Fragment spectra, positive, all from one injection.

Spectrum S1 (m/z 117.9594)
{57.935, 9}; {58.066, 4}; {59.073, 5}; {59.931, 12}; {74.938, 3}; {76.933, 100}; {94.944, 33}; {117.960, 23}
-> Reads as inorganic or metal-containing ion. Estimated probability 0.80. Retention time: 713 s.

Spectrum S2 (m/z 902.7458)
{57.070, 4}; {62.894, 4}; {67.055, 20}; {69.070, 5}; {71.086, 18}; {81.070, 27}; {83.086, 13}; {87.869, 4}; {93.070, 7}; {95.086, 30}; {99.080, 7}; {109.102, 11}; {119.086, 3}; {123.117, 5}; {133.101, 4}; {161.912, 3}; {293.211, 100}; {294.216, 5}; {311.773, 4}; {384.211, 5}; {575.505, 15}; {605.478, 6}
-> Tentative composition C55H100NO8+. Retention time: 594 s.
Peak assignments: 605.478 = C37H65O6+; 575.505 = C37H67O4+; 293.211 = C18H29O3+; 123.117 = C9H15+; 109.102 = C8H13+; 99.080 = C6H11O+; 95.086 = C7H11+; 93.070 = C7H9+; 83.086 = C6H11+; 81.070 = C6H9+; 71.086 = C5H11+; 69.070 = C5H9+; 67.055 = C5H7+; 57.070 = C4H9+

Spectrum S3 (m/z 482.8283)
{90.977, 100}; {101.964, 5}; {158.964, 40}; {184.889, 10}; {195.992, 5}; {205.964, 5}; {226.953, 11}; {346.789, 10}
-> Reads as inorganic or metal-containing ion. Estimated probability 0.65. Retention time: 706 s.

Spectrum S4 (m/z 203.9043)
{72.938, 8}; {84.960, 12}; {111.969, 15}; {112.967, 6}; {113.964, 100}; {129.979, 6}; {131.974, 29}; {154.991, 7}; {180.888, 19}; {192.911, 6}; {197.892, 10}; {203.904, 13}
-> Reads as inorganic or metal-containing ion. Estimated probability 0.80. Retention time: 725 s.

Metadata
Species: Mus musculus
Instrument: Q Exactive
Preparation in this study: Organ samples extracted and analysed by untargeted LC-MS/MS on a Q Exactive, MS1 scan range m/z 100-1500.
Material: lung
Sex: female
Project: ABX 3D Mouse Plates 22-28
